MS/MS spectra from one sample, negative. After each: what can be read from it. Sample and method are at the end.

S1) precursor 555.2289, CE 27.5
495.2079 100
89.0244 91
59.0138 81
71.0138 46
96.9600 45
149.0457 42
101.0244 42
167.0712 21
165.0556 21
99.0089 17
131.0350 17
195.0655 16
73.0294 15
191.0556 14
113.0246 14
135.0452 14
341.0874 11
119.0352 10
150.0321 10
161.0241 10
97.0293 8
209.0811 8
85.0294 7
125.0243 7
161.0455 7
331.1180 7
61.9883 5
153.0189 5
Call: C23H39O15-; most likely C21H36O13 as [M+CH3COO]-. No structure assigned. (p = 0.85).
Peak assignments: 495.2079 C21H35O13- (C2H4O2 lost) | 191.0556 C7H11O6- | 167.0712 C9H11O3- | 165.0556 C9H9O3- | 161.0455 C6H9O5- | 161.0241 C9H5O3- | 153.0189 C7H5O4- | 150.0321 C8H6O3-• | 149.0457 C5H9O5- | 135.0452 C8H7O2- | 131.0350 C5H7O4- | 125.0243 C6H5O3- | 119.0352 C4H7O4- | 113.0246 C5H5O3- | 101.0244 C4H5O3- | 99.0089 C4H3O3- | 97.0293 C5H5O2- | 89.0244 C3H5O3- | 85.0294 C4H5O2- | 73.0294 C3H5O2- | 71.0138 C3H3O2- | 59.0138 C2H3O2-

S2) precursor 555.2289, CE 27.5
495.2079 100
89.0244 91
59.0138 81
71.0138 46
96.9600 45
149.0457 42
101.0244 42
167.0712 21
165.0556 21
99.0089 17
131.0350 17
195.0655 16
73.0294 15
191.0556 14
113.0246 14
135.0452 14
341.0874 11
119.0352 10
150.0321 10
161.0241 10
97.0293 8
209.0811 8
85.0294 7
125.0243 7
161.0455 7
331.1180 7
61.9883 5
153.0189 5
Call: C23H39O15-; most likely C21H36O13 as [M+CH3COO]-. No structure assigned. (p = 0.85).
Peak assignments: 495.2079 C21H35O13- (C2H4O2 lost) | 191.0556 C7H11O6- | 167.0712 C9H11O3- | 165.0556 C9H9O3- | 161.0455 C6H9O5- | 161.0241 C9H5O3- | 153.0189 C7H5O4- | 150.0321 C8H6O3-• | 149.0457 C5H9O5- | 135.0452 C8H7O2- | 131.0350 C5H7O4- | 125.0243 C6H5O3- | 119.0352 C4H7O4- | 113.0246 C5H5O3- | 101.0244 C4H5O3- | 99.0089 C4H3O3- | 97.0293 C5H5O2- | 89.0244 C3H5O3- | 85.0294 C4H5O2- | 73.0294 C3H5O2- | 71.0138 C3H3O2- | 59.0138 C2H3O2-

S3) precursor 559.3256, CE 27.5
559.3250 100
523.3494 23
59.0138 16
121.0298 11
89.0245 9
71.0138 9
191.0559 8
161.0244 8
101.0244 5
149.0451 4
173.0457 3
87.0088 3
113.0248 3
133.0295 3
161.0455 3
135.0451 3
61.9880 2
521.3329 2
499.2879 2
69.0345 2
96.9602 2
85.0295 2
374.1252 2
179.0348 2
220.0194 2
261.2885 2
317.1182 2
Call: Neutral losses: HCl to 523.3494. By mass alone: 173.0457 C7H9O5-, 113.0248 C5H5O3-, 101.0244 C4H5O3-, 89.0245 C3H5O3-, 87.0088 C3H3O3-, 85.0295 C4H5O2-, 71.0138 C3H3O2-, 69.0345 C4H5O-, 59.0138 C2H3O2-. Commonly read as 89.0245 (lactate), though other structures fit. Formula: undetermined. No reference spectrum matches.

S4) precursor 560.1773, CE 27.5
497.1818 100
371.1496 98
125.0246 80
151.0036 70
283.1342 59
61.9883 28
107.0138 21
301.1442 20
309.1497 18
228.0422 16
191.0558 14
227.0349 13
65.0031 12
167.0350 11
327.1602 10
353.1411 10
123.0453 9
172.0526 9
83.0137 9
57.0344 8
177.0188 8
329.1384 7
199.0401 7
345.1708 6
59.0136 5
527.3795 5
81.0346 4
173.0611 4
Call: By mass alone: 125.0246 C6H5O3-, 123.0453 C7H7O2-, 83.0137 C4H3O2-, 59.0136 C2H3O2-, 57.0344 C3H5O-. Formula: undetermined. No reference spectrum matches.

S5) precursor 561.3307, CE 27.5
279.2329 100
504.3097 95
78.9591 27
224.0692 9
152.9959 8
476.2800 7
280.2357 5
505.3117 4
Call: Tentative composition C27H50N2O8P-. (p = 0.50).
Peak assignments: 504.3097 C25H47NO7P- (C2H3NO lost) | 476.2800 C23H43NO7P- (C4H7NO lost) | 279.2329 C18H31O2- | 224.0692 C7H15NO5P- | 152.9959 C3H6O5P- | 78.9591 O3P-
Candidates for C27H51N2O8P [M-H]-, with the chance of each: CCCCCC=CCC=CCCCCCCCC(=O)OCC(COP(=O)(O)OCCN(C)C)OC(=O)NC (in silico), p=0.13 | other, p=0.87

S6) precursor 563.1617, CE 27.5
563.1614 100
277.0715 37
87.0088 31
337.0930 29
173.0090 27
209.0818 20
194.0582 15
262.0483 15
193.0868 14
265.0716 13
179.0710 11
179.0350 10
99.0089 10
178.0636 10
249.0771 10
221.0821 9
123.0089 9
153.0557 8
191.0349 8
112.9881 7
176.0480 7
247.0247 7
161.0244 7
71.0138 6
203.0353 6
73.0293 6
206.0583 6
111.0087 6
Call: Tentative composition C23H31O16-. (p = 0.83).
Peak assignments: 563.1614 C23H31O16- (precursor) | 337.0930 C16H17O8- | 277.0715 C14H13O6- | 265.0716 C13H13O6- | 262.0483 C13H10O6-• | 249.0771 C13H13O5- | 247.0247 C12H7O6- | 221.0821 C12H13O4- | 209.0818 C11H13O4- | 206.0583 C11H10O4-• | 203.0353 C11H7O4- | 194.0582 C10H10O4-• | 193.0868 C11H13O3- | 191.0349 C10H7O4- | 179.0710 C10H11O3- | 179.0350 C9H7O4- | 178.0636 C10H10O3-• | 176.0480 C10H8O3-• | 173.0090 C6H5O6- | 161.0244 C9H5O3- | 153.0557 C8H9O3- | 112.9881 C4HO4- | 111.0087 C5H3O3- | 99.0089 C4H3O3- | 87.0088 C3H3O3- | 73.0293 C3H5O2- | 71.0138 C3H3O2-

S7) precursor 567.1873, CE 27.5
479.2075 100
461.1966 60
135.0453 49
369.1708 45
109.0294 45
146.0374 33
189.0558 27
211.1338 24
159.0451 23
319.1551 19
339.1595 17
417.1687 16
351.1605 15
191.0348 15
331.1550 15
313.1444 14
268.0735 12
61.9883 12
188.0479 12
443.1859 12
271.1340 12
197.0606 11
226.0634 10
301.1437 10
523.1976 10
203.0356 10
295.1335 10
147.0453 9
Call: By mass alone: 109.0294 C6H5O2-. Formula: undetermined. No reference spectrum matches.

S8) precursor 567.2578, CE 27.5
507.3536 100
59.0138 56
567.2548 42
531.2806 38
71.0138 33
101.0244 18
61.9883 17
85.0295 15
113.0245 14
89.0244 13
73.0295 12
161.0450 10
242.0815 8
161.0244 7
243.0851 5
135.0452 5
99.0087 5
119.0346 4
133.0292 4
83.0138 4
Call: By mass alone: 113.0245 C5H5O3-, 101.0244 C4H5O3-, 89.0244 C3H5O3-, 85.0295 C4H5O2-, 73.0295 C3H5O2-, 71.0138 C3H3O2-, 59.0138 C2H3O2-. Formula: undetermined. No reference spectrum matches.

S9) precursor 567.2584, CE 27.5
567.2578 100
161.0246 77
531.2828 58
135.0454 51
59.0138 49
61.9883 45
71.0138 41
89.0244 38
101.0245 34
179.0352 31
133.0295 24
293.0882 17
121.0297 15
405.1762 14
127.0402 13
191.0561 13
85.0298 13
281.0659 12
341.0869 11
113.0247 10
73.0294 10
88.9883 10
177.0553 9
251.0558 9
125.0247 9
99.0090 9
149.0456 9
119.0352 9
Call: Neutral losses: HCl to 531.2828. By mass alone: 149.0456 C5H9O5-, 127.0402 C6H7O3-, 125.0247 C6H5O3-, 119.0352 C4H7O4-, 113.0247 C5H5O3-, 101.0245 C4H5O3-, 99.0090 C4H3O3-, 89.0244 C3H5O3-, 85.0298 C4H5O2-, 73.0294 C3H5O2-, 71.0138 C3H3O2-, 59.0138 C2H3O2-. Commonly read as 89.0244 (lactate), though other structures fit. Formula: undetermined. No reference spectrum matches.

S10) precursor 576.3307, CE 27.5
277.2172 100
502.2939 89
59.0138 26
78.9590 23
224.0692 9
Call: C28H51NO9P-; most likely C26H48NO7P as [M+CH3COO]-. No structure assigned. (p = 0.85).
Peak assignments: 502.2939 C25H45NO7P- (C3H6O2 lost) | 277.2172 C18H29O2- | 224.0692 C7H15NO5P- | 78.9590 O3P- | 59.0138 C2H3O2-

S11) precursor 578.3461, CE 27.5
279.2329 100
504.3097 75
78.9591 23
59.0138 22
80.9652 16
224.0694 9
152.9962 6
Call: A weak lead: LPC 18:2, C26H50NO7P, [M+CH3COO]-. (p = 0.50).
Peak assignments: 504.3097 C25H47NO7P- (C3H6O2 lost) | 279.2329 C18H31O2- | 224.0694 C7H15NO5P- | 152.9962 C3H6O5P- | 78.9591 O3P- | 59.0138 C2H3O2-

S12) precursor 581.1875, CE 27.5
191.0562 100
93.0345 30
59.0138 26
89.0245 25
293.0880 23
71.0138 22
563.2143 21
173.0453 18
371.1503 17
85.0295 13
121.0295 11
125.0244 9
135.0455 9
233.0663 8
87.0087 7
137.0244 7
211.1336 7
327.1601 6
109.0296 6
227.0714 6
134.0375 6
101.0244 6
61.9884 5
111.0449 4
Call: Tentative composition C27H33O14-. (p = 0.77).
Peak assignments: 371.1503 C21H23O6- | 327.1601 C20H23O4- | 293.0880 C11H17O9- | 233.0663 C9H13O7- | 227.0714 C14H11O3- | 211.1336 C12H19O3- | 191.0562 C7H11O6- | 173.0453 C7H9O5- | 137.0244 C7H5O3- | 135.0455 C8H7O2- | 125.0244 C6H5O3- | 121.0295 C7H5O2- | 111.0449 C6H7O2- | 109.0296 C6H5O2- | 101.0244 C4H5O3- | 93.0345 C6H5O- | 89.0245 C3H5O3- | 87.0087 C3H3O3- | 85.0295 C4H5O2- | 71.0138 C3H3O2- | 59.0138 C2H3O2-

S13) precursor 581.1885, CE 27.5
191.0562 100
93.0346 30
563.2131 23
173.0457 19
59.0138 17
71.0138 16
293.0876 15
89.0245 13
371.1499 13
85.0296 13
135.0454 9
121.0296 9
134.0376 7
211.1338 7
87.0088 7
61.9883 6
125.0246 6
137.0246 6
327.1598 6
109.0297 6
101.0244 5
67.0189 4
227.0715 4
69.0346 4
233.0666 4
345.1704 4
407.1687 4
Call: Tentative composition C27H33O14-. (p = 0.77).
Peak assignments: 371.1499 C21H23O6- | 345.1704 C20H25O5- | 293.0876 C11H17O9- | 233.0666 C9H13O7- | 227.0715 C14H11O3- | 211.1338 C12H19O3- | 191.0562 C7H11O6- | 173.0457 C7H9O5- | 137.0246 C7H5O3- | 135.0454 C8H7O2- | 125.0246 C6H5O3- | 121.0296 C7H5O2- | 109.0297 C6H5O2- | 101.0244 C4H5O3- | 93.0346 C6H5O- | 89.0245 C3H5O3- | 87.0088 C3H3O3- | 85.0296 C4H5O2- | 71.0138 C3H3O2- | 69.0346 C4H5O- | 67.0189 C4H3O- | 59.0138 C2H3O2-

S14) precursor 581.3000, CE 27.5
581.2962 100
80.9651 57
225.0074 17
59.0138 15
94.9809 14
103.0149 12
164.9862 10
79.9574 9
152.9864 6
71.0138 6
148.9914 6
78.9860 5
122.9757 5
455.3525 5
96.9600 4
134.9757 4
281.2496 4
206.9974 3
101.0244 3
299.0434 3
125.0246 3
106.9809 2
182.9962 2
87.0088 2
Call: By mass alone: 101.0244 C4H5O3-, 71.0138 C3H3O2-, 59.0138 C2H3O2-. Tentative formulas, best first: C27H49O11S-, score 0.43. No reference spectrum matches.

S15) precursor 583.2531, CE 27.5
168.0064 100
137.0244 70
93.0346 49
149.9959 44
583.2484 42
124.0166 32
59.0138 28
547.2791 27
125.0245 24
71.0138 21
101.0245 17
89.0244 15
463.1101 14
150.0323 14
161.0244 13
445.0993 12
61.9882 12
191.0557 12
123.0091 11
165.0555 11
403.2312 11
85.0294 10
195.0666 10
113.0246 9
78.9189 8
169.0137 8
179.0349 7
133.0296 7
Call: By mass alone: 137.0244 C7H5O3-, 125.0245 C6H5O3-, 113.0246 C5H5O3-, 101.0245 C4H5O3-, 93.0346 C6H5O-, 89.0244 C3H5O3-, 85.0294 C4H5O2-, 71.0138 C3H3O2-, 59.0138 C2H3O2-. Commonly read as 137.0244 (hydroxybenzoate), 93.0346 (phenolate), though other structures fit. Formula: undetermined. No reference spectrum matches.

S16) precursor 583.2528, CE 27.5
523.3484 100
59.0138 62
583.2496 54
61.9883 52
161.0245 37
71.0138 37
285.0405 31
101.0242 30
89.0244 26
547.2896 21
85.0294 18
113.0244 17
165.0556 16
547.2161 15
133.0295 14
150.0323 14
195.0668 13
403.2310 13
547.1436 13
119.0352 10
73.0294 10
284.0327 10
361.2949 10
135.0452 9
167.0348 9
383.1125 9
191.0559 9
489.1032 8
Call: By mass alone: 119.0352 C4H7O4-, 113.0244 C5H5O3-, 101.0242 C4H5O3-, 89.0244 C3H5O3-, 85.0294 C4H5O2-, 73.0294 C3H5O2-, 71.0138 C3H3O2-, 59.0138 C2H3O2-. Commonly read as 113.0244 (hexuronic acid or hexose fragment), 89.0244 (lactate), though other structures fit. Formula: undetermined. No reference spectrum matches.

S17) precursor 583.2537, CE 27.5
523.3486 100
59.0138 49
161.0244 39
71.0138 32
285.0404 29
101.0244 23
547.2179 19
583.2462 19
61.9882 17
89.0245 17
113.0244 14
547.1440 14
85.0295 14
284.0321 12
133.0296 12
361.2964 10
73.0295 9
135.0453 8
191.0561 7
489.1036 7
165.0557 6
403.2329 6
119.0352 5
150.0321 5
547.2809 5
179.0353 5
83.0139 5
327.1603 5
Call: By mass alone: 119.0352 C4H7O4-, 113.0244 C5H5O3-, 101.0244 C4H5O3-, 89.0245 C3H5O3-, 85.0295 C4H5O2-, 73.0295 C3H5O2-, 71.0138 C3H3O2-, 59.0138 C2H3O2-. Commonly read as 89.0245 (lactate), though other structures fit. Formula: undetermined. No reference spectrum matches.

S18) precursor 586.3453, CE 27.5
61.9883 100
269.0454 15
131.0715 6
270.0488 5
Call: Tentative formulas, best first: C26H52NO13-, score 0.52. If C26H52NO13-: main product ions: 269.0454 C15H9O5-, 131.0715 C6H11O3-. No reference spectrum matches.

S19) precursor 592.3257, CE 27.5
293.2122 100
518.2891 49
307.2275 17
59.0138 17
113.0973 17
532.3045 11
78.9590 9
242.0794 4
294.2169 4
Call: A weak lead: LPC 18:3;O, C26H48NO8P, [M+CH3COO]-. (p = 0.72).
Peak assignments: 532.3045 C26H47NO8P- (C2H4O2 lost) | 518.2891 C25H45NO8P- (C3H6O2 lost) | 293.2122 C18H29O3- | 242.0794 C7H17NO6P- | 113.0973 C7H13O- | 78.9590 O3P- | 59.0138 C2H3O2-
